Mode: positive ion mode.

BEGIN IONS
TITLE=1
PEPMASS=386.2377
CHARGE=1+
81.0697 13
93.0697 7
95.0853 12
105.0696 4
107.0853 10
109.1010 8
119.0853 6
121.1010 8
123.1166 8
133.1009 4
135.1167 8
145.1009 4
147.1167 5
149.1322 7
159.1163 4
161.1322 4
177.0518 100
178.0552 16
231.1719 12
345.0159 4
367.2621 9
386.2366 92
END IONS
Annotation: C22H34NaO4+; most likely C22H34O4 as [M+Na]+. No structure assigned. What was isolated is the M+1 isotope of that ion. Estimated probability 0.79. Observed at 5.8 min.

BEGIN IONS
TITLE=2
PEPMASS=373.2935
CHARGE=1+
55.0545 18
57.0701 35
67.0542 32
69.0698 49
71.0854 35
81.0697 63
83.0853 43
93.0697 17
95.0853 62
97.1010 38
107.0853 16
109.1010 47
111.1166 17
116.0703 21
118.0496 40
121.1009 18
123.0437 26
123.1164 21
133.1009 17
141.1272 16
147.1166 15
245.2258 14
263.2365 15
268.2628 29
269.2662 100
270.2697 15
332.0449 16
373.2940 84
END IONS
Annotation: The ion is C21H41O5+. Estimated probability 1.00. Observed at 5.8 min.
Fragment ions: 55.0545 = C4H7+; 57.0701 = C4H9+; 67.0542 = C5H7+; 69.0698 = C5H9+; 71.0854 = C5H11+; 81.0697 = C6H9+; 83.0853 = C6H11+; 93.0697 = C7H9+; 95.0853 = C7H11+; 97.1010 = C7H13+; 107.0853 = C8H11+; 109.1010 = C8H13+; 111.1166 = C8H15+; 123.0437 = C7H7O2+; 123.1164 = C9H15+; 133.1009 = C10H13+; 141.1272 = C9H17O+; 147.1166 = C11H15+; 245.2258 = C18H29+; 263.2365 = C18H31O+; 373.2940 = C21H41O5+ precursor

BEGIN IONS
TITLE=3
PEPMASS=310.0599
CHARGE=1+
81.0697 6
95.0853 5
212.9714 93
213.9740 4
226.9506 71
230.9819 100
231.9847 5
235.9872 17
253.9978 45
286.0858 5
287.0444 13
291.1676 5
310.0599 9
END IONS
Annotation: Likely inorganic or metal-containing ion. Estimated probability 0.80. Observed at 5.8 min.

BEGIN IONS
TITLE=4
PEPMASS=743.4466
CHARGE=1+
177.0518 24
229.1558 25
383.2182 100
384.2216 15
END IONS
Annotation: Ion formula probably C44H64NaO8+. Estimated probability 0.81. Observed at 5.8 min.
Fragment ions: 177.0518 = C8H10NaO3+; 229.1558 = C14H22NaO+; 383.2182 = C22H32NaO4+

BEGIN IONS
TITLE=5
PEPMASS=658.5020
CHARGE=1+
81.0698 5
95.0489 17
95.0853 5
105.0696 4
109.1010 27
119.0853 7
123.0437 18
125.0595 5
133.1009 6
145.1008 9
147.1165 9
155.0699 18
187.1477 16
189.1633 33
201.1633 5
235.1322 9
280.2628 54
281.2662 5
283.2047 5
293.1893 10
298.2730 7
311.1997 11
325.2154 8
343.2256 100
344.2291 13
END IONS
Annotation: Candidate ion formulas, none certain: C40H68NO6+, score 0.88. If C40H68NO6+: fragments: 343.2256 C22H31O3+, 325.2154 C22H29O2+, 311.1997 C21H27O2+, 298.2730 C18H36NO2+, 293.1893 C21H25O+, 283.2047 C20H27O+, 280.2628 C18H34NO+, 235.1322 C14H19O3+, 201.1633 C15H21+, 189.1633 C14H21+, 187.1477 C14H19+, 155.0699 C8H11O3+, 147.1165 C11H15+, 145.1008 C11H13+, 133.1009 C10H13+, 125.0595 C7H9O2+, 123.0437 C7H7O2+, 119.0853 C9H11+, 109.1010 C8H13+, 105.0696 C8H9+, 95.0853 C7H11+, 95.0489 C6H7O+, 81.0698 C6H9+. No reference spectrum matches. Observed at 5.8 min.

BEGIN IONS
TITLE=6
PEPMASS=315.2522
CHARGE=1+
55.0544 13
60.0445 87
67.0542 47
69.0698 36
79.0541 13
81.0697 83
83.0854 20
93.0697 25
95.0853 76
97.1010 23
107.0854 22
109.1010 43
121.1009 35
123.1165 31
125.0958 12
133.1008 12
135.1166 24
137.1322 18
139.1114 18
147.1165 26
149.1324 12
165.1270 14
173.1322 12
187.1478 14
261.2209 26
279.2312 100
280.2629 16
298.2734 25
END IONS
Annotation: Tentatively the lipid FA 18:1;O2 (C18H34O4, [M+H]+). Estimated probability 0.59. Observed at 5.8 min.
Fragment ions: 55.0544 = C4H7+; 67.0542 = C5H7+; 69.0698 = C5H9+; 79.0541 = C6H7+; 81.0697 = C6H9+; 83.0854 = C6H11+; 93.0697 = C7H9+; 95.0853 = C7H11+; 97.1010 = C7H13+; 107.0854 = C8H11+; 109.1010 = C8H13+; 123.1165 = C9H15+; 125.0958 = C8H13O+; 133.1008 = C10H13+; 135.1166 = C10H15+; 137.1322 = C10H17+; 139.1114 = C9H15O+; 147.1165 = C11H15+; 149.1324 = C11H17+; 165.1270 = C11H17O+; 173.1322 = C13H17+; 261.2209 = C18H29O+; 279.2312 = C18H31O2+

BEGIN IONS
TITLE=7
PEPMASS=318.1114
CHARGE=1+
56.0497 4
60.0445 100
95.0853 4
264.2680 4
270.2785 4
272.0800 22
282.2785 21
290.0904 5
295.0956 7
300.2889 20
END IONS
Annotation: Low-mass fragments fit 60.0445 C2H6NO+. Candidate ion formulas, none certain: C20H16NO3+, score 0.18. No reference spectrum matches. Observed at 5.8 min.

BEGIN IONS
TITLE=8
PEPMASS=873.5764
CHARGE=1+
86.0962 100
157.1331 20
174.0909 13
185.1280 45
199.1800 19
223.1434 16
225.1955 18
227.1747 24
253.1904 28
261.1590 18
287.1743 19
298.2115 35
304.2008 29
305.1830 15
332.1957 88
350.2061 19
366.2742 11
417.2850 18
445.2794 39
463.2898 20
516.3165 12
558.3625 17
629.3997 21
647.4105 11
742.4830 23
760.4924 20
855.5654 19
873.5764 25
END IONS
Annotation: Neutral losses: H2O to 855.5654. Low-mass fragments fit 157.1331 C8H17N2O+, 86.0962 C5H12N+. Formula: undetermined. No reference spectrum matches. Observed at 5.9 min.

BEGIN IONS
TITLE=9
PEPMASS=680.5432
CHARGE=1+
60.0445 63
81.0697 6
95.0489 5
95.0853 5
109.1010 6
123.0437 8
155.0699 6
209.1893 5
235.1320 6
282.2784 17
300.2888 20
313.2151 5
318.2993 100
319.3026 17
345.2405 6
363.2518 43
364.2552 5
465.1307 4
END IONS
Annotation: Candidate ion formulas, none certain: C40H74NO7+, score 0.79. If right, neutral C40H73NO7, [M+H]+. If C40H74NO7+: fragment formulas: 363.2518 C22H35O4+, 345.2405 C22H33O3+, 318.2993 C18H40NO3+, 313.2151 C21H29O2+, 300.2888 C18H38NO2+, 282.2784 C18H36NO+, 235.1320 C14H19O3+, 209.1893 C14H25O+, 155.0699 C8H11O3+, 123.0437 C7H7O2+, 109.1010 C8H13+, 95.0853 C7H11+, 95.0489 C6H7O+, 81.0697 C6H9+, 60.0445 C2H6NO+. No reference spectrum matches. Observed at 5.9 min.

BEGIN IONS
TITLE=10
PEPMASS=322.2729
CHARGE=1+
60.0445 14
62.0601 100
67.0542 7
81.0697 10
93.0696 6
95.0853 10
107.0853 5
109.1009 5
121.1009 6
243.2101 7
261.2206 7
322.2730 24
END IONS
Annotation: Tentatively the lipid NAE 18:3 (C20H35NO2, [M+H]+). Estimated probability 0.97. Observed at 5.9 min.
Fragment ions: 60.0445 = C2H6NO+; 62.0601 = C2H8NO+; 67.0542 = C5H7+; 81.0697 = C6H9+; 93.0696 = C7H9+; 95.0853 = C7H11+; 107.0853 = C8H11+; 109.1009 = C8H13+; 243.2101 = C18H27+; 261.2206 = C18H29O+; 322.2730 = C20H36NO2+ precursor

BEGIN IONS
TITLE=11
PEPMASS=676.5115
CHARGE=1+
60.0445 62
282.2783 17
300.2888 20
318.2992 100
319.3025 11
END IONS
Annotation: Low-mass fragments fit 60.0445 C2H6NO+. Candidate ion formulas, none certain: C40H70NO7+, score 0.43. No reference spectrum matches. Observed at 5.9 min.

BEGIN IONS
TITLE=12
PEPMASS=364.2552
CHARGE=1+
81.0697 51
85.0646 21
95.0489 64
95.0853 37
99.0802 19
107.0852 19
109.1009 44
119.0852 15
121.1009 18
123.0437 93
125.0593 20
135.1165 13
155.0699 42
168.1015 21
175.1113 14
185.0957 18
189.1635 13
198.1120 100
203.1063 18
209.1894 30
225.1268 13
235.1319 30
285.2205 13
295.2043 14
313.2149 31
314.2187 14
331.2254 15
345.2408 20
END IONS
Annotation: Ion formula probably C22H35O4+. What was isolated is the M+1 isotope of that ion. Estimated probability 0.75. Observed at 5.9 min.

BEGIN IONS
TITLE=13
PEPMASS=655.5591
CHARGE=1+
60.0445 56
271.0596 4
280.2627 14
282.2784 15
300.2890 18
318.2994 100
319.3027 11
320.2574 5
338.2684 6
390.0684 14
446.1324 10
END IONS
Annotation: C38H75N2O6+; most likely C38H74N2O6 as [M+H]+. No structure assigned. Estimated probability 0.72. Observed at 5.9 min.
Fragment ions: 60.0445 = C2H6NO+; 280.2627 = C18H34NO+; 282.2784 = C18H36NO+; 300.2890 = C18H38NO2+; 318.2994 = C18H40NO3+; 320.2574 = C20H34NO2+; 338.2684 = C20H36NO3+

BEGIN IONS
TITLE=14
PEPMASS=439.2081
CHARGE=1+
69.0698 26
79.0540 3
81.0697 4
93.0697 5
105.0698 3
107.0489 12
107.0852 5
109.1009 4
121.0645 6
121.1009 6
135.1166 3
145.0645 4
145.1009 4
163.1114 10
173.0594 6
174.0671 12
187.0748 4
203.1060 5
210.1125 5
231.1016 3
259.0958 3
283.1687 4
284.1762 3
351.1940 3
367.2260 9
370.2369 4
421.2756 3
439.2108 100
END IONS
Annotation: C26H31O6+; most likely C26H30O6 as [M+H]+. No structure assigned. Estimated probability 0.89. Observed at 5.9 min.
Fragment ions: 69.0698 = C5H9+; 79.0540 = C6H7+; 81.0697 = C6H9+; 93.0697 = C7H9+; 105.0698 = C8H9+; 107.0489 = C7H7O+; 107.0852 = C8H11+; 109.1009 = C8H13+; 121.0645 = C8H9O+; 135.1166 = C10H15+; 145.0645 = C10H9O+; 145.1009 = C11H13+; 163.1114 = C11H15O+; 173.0594 = C11H9O2+; 174.0671 = C11H10O2+•; 187.0748 = C12H11O2+; 203.1060 = C13H15O2+; 231.1016 = C14H15O3+; 259.0958 = C15H15O4+; 283.1687 = C19H23O2+; 284.1762 = C19H24O2+•; 351.1940 = C23H27O3+; 367.2260 = C24H31O3+; 439.2108 = C26H31O6+ precursor
Structure candidates for C26H30O6 [M+H]+, most likely first: CCC(C)C=CC=CC=CC(=O)C=C(O)C1=C2CC3=C(COC(C)C3)C(=O)C2(C)OC1=O (in silico), p=10%; none of these, p=90%

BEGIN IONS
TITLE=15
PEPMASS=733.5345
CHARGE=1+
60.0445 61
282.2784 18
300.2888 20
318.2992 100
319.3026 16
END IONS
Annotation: Low-mass fragments fit 60.0445 C2H6NO+. Candidate ion formulas, none certain: C42H73N2O8+, score 0.34. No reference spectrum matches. Observed at 5.9 min.

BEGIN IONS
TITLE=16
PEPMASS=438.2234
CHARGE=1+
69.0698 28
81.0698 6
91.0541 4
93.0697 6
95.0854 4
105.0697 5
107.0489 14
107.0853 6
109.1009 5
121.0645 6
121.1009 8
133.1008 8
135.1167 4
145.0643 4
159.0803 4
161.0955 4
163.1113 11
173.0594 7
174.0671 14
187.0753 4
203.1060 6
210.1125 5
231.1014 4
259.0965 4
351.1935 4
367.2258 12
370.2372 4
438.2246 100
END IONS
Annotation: Ion formula probably C24H33NNaO5+. Another ion of the same compound would help confirm this. Estimated probability 0.85. Observed at 5.9 min.
Fragment ions: 69.0698 = C5H9+; 81.0698 = C6H9+; 91.0541 = C7H7+; 93.0697 = C7H9+; 95.0854 = C7H11+; 105.0697 = C8H9+; 107.0489 = C7H7O+; 107.0853 = C8H11+; 109.1009 = C8H13+; 121.0645 = C8H9O+; 133.1008 = C10H13+; 135.1167 = C10H15+; 145.0643 = C10H9O+; 159.0803 = C11H11O+; 161.0955 = C11H13O+; 163.1113 = C11H15O+; 173.0594 = C11H9O2+; 174.0671 = C11H10O2+•; 187.0753 = C12H11O2+; 203.1060 = C13H15O2+; 210.1125 = C11H16NO3+; 231.1014 = C14H15O3+; 259.0965 = C15H15O4+; 367.2258 = C24H31O3+; 370.2372 = C23H32NO3+; 438.2246 = C24H33NNaO5+ precursor

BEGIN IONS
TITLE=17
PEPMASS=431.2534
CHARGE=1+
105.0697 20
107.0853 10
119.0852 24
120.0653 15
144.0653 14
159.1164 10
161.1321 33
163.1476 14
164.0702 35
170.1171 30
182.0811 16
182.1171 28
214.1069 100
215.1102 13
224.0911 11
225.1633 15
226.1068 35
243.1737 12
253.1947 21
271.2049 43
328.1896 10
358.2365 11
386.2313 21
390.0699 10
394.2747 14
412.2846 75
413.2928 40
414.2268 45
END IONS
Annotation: Ion formula probably C24H35N2O5+. Estimated probability 0.63. Observed at 5.9 min.
Fragment ions: 105.0697 = C8H9+; 107.0853 = C8H11+; 119.0852 = C9H11+; 120.0653 = C4H10NO3+; 144.0653 = C6H10NO3+; 159.1164 = C12H15+; 161.1321 = C12H17+; 163.1476 = C12H19+; 164.0702 = C9H10NO2+; 170.1171 = C9H16NO2+; 182.0811 = C9H12NO3+; 182.1171 = C10H16NO2+; 214.1069 = C10H16NO4+; 224.0911 = C11H14NO4+; 225.1633 = C17H21+; 226.1068 = C11H16NO4+; 243.1737 = C17H23O+; 253.1947 = C19H25+; 271.2049 = C19H27O+; 328.1896 = C20H26NO3+; 358.2365 = C22H32NO3+; 386.2313 = C23H32NO4+; 414.2268 = C24H32NO5+

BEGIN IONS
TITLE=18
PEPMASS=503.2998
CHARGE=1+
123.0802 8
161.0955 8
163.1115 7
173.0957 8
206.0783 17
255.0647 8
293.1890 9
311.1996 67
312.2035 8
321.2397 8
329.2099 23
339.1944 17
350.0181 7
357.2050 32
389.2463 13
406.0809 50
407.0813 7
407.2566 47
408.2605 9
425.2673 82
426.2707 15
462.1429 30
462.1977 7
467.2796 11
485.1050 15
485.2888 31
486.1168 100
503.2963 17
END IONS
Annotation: C29H43O7+; most likely C29H42O7 as [M+H]+. No structure assigned. Estimated probability 0.77. Observed at 6.0 min.
Fragment ions: 123.0802 = C8H11O+; 161.0955 = C11H13O+; 163.1115 = C11H15O+; 173.0957 = C12H13O+; 255.0647 = C15H11O4+; 293.1890 = C21H25O+; 311.1996 = C21H27O2+; 329.2099 = C21H29O3+; 339.1944 = C22H27O3+; 357.2050 = C22H29O4+; 389.2463 = C27H33O2+; 407.2566 = C27H35O3+; 425.2673 = C27H37O4+; 467.2796 = C29H39O5+; 485.2888 = C29H41O6+; 503.2963 = C29H43O7+ precursor
Structure candidates for C29H42O7 [M+H]+, most likely first: C=C1CCC2(OC1)OC1CC3C4CC=C5CC(OC(C)=O)C(O)C(O)C5(C)C4CC(O)C3(C)C1C2C, p=10%; none of these, p=90%

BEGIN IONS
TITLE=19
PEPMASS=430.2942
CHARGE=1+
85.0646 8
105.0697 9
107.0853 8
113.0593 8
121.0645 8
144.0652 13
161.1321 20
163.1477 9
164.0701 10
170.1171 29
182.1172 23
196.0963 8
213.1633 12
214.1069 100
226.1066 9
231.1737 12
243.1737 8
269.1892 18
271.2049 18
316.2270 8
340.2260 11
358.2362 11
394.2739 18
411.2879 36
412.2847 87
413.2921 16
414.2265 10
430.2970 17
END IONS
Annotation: [M+H]+ of C26H39NO4; best candidate, uncertain: CCC(C)c1c(O)c(C(=O)C2C3C(C)CC(C)CC3C=CC2C2(C)OC2C)c(O)n1C. Estimated probability 0.55. Observed at 6.0 min.
Fragment ions: 85.0646 = C5H9O+; 105.0697 = C8H9+; 107.0853 = C8H11+; 113.0593 = C6H9O2+; 121.0645 = C8H9O+; 144.0652 = C6H10NO3+; 161.1321 = C12H17+; 163.1477 = C12H19+; 164.0701 = C9H10NO2+; 170.1171 = C9H16NO2+; 182.1172 = C10H16NO2+; 196.0963 = C10H14NO3+; 213.1633 = C16H21+; 214.1069 = C10H16NO4+; 226.1066 = C11H16NO4+; 231.1737 = C16H23O+; 243.1737 = C17H23O+; 269.1892 = C19H25O+; 271.2049 = C19H27O+; 316.2270 = C20H30NO2+; 340.2260 = C22H30NO2+; 358.2362 = C22H32NO3+; 394.2739 = C26H36NO2+; 412.2847 = C26H38NO3+; 413.2921 = C26H39NO3+•; 430.2970 = C26H40NO4+ precursor
Structure candidates for C26H39NO4 [M+H]+, most likely first: CCC(C)c1c(O)c(C(=O)C2C3C(C)CC(C)CC3C=CC2C2(C)OC2C)c(O)n1C, p=55%; C=C(C(C)O)C1C=CC2CC(C)CC(C)C2C1C(O)=C1C(=O)C(C(C)CC)N(C)C1=O, p=6%; CC1=CC2CC(C)CC(C)C2C(C(=O)C2=C(O)C(C(C)C)N(C)C2=O)C1C1(C)OC1C, p=5%; CC(C)CC1C(=O)C(=C(O)C2C3C(C)CC(C)CC3C=CC2C2(C)OC2C)C(=O)N1C, p=3%; none of these, p=31%

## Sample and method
Sample origin: Alternaria
Acquired on: Q Exactive
Sample: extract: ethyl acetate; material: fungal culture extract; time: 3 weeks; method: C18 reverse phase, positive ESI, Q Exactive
Dataset: Chemical and Genetic Fungal Diversity
Accession: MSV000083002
